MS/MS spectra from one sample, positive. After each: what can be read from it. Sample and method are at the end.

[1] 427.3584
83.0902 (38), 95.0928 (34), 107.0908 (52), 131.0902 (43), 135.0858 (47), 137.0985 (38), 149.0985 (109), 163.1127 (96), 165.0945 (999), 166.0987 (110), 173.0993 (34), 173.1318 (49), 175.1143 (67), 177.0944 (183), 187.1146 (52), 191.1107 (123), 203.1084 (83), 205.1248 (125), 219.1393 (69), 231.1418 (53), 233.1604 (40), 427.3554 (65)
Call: Ion formula C29H47O2+; adduct and structure open. Some main peaks are unassigned, so the spectrum may be mixed. Elutes at 8.3 min.

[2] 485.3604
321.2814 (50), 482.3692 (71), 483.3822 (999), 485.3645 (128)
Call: Ion formula C29H50NaO4+; adduct and structure open. This ion alone may not settle the call. Some main peaks are unassigned, so the spectrum may be mixed. Elutes at 8.1 min.

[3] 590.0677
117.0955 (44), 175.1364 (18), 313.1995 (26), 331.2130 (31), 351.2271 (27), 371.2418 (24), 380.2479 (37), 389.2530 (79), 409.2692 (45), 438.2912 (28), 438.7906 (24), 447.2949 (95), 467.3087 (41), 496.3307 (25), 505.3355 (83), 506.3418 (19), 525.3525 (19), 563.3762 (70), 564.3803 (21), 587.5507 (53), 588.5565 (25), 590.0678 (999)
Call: Reads as inorganic or metal-containing ion. This scan alone may not settle the call. Elutes at 10.1 min.

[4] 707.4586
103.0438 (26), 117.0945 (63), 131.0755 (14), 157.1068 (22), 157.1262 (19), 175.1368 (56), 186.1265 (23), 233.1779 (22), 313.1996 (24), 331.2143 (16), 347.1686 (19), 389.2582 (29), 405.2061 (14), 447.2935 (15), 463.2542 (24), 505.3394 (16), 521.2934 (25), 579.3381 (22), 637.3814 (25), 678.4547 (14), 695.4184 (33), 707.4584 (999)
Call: Ion formula probably C34H68NaO13+. This scan alone may not settle the call. Elutes at 8.2 min.

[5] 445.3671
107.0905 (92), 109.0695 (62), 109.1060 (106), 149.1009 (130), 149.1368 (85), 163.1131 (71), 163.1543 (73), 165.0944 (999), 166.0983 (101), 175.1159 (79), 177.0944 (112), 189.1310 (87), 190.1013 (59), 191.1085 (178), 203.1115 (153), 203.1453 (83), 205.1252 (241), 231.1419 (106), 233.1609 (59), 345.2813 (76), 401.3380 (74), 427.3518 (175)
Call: Ion formula C29H49O3+; adduct and structure open. This scan alone may not settle the call. Some main peaks are unassigned, so the spectrum may be mixed. Elutes at 8.3 min.

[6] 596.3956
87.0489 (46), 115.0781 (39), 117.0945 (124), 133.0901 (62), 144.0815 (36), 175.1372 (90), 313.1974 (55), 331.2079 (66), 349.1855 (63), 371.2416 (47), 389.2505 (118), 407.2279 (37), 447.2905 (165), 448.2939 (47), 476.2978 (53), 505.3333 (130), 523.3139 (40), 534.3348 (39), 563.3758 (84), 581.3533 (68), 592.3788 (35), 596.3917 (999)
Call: Neutral losses: C3H9NO2 to 505.3333. Elutes at 8.9 min.

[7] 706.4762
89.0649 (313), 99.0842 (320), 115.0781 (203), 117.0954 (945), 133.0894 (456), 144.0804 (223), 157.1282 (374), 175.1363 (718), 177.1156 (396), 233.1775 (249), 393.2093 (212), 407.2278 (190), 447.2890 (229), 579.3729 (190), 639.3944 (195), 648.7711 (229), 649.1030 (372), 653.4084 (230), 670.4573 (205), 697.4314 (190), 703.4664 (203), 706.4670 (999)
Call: Neutral losses: 2 H2O to 670.4573. Elutes at 9.0 min.

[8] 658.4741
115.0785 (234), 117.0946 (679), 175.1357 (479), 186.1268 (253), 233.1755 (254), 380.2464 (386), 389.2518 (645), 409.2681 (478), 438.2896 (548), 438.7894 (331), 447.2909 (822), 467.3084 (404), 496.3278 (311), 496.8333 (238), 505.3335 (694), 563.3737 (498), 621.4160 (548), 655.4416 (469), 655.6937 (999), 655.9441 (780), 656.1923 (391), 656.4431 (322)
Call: Ion formula probably C32H68NO12+. The call may need more than this one scan. Some main peaks are unassigned, so the spectrum may be mixed. Elutes at 11.0 min.

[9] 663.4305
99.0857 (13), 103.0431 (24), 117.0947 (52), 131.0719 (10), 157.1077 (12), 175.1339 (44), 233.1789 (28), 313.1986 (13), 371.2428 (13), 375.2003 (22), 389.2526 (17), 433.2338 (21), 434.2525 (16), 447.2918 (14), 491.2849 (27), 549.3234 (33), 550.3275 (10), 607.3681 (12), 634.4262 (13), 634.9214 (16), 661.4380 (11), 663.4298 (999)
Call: Neutral losses: C4H8 to 607.3681. Elutes at 8.2 min.

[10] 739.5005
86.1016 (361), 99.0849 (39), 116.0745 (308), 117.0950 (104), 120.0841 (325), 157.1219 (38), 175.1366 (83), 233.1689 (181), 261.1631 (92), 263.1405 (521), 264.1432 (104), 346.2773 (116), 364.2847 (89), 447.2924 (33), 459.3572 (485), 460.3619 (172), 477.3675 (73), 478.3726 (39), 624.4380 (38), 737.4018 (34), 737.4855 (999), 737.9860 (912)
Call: Ion formula C42H67N4O7+; adduct and structure open. This scan alone may not settle the call. Elutes at 7.9 min.

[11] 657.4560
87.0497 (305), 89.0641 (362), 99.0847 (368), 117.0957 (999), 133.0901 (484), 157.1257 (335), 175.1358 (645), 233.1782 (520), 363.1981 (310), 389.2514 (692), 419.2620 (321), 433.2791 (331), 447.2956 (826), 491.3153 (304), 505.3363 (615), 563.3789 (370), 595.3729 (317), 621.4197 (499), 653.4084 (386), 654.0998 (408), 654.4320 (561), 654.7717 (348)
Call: Ion formula probably C34H66NaO10+. The call may need more than this one scan. Some main peaks are unassigned, so the spectrum may be mixed. Elutes at 9.6 min.

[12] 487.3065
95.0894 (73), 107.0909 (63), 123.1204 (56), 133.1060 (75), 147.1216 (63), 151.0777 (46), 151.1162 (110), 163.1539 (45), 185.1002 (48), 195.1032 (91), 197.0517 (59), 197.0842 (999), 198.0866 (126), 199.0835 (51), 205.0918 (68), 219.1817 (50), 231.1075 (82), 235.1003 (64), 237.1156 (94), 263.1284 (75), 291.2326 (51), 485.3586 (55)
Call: Ion formula C29H43O6+; adduct and structure open. Class: Prenol lipids. This scan alone may not settle the call. Elutes at 8.0 min.
Annotated peaks: 151.0777 C9H11O2+; 195.1032 C11H15O3+; 197.0842 C10H13O4+; 235.1003 C13H15O4+; 237.1156 C13H17O4+; 263.1284 C15H19O4+; 291.2326 C19H31O2+ (loss of C10H12O4)

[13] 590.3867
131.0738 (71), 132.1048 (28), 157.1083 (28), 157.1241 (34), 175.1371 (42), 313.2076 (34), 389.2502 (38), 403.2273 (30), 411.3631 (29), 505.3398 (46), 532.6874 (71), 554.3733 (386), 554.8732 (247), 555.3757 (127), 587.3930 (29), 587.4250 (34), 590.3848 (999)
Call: Neutral losses: 2 H2O to 554.3733. Elutes at 8.0 min.

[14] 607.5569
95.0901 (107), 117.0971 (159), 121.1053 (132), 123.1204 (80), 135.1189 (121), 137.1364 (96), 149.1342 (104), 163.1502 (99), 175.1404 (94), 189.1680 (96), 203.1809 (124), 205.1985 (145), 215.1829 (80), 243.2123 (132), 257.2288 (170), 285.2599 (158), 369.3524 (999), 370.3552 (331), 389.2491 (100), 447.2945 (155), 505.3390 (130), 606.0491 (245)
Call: Unknown. Elutes at 8.4 min.

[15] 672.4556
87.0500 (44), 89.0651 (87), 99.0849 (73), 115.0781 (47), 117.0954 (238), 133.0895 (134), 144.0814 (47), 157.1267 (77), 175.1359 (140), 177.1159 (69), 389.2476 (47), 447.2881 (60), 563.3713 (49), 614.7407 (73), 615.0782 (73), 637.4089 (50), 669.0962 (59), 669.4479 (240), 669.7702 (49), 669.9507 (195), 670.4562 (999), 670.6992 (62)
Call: Ion formula probably C32H66NO13+. The call may need more than this one scan. Some main peaks are unassigned, so the spectrum may be mixed. Elutes at 8.9 min.

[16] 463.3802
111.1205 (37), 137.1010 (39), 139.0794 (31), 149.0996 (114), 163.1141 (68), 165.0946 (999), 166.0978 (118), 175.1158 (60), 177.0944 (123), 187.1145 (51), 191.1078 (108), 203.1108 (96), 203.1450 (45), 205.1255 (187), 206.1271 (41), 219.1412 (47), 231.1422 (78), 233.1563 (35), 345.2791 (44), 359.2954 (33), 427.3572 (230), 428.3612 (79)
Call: Ion formula probably C29H51O4+. This ion alone may not settle the call. Some main peaks are unassigned, so the spectrum may be mixed. Elutes at 8.3 min.

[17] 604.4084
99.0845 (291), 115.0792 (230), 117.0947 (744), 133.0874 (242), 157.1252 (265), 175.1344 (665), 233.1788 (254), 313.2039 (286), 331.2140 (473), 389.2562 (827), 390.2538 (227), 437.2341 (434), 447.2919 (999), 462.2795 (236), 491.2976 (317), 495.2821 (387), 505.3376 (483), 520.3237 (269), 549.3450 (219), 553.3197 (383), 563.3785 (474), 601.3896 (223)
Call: Ion formula probably C28H62NO10S+. The call may need more than this one scan. Elutes at 8.6 min.

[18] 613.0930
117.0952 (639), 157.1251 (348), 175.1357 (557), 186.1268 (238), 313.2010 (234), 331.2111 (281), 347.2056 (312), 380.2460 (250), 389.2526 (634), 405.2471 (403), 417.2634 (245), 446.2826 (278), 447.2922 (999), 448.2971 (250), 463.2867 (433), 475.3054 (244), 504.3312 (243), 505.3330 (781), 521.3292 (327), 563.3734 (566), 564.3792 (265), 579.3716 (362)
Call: Unknown. Elutes at 9.7 min.

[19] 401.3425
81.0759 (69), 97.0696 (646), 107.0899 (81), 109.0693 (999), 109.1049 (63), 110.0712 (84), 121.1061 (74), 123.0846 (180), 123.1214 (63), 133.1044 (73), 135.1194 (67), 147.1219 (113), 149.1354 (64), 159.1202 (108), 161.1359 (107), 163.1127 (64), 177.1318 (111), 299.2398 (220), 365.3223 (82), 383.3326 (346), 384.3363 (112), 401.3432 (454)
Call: Likely formula C27H44O2 ([M+H]+, ion C27H45O2+). Some main peaks are unassigned, so the spectrum may be mixed. Elutes at 8.2 min.

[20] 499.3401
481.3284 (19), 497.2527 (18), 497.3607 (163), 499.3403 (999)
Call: Ion formula probably C29H48NaO5+. This scan alone may not settle the call. Elutes at 8.1 min.

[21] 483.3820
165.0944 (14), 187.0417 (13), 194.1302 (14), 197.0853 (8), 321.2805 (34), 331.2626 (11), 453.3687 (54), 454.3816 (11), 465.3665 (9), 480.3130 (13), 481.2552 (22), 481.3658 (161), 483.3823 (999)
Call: Ion formula probably C30H52NaO3+. This scan alone may not settle the call. Elutes at 8.2 min.

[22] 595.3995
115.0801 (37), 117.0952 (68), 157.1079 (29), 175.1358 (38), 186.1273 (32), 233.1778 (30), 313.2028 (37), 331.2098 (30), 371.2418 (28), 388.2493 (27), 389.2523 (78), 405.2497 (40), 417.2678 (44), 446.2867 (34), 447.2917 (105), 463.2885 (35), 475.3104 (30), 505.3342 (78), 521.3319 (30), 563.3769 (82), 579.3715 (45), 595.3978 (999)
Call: Neutral losses: CH4O to 563.3769. Elutes at 9.5 min.

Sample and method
Organism or sample type: Mus musculus
Acquired on: impact
Preparation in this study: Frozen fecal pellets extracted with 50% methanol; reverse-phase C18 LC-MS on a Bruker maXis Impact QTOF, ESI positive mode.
This injection: latitude and longitude as deposited: 32.84 N, 117.26 W; health: Chagas disease (infected); treatment: Trypanosoma cruzi infection (CL+Luc); time: day 7 post-infection; infection phase: post; method: LC-MS C18 positive ESI, maXis Impact; extract: 50% methanol; material: feces
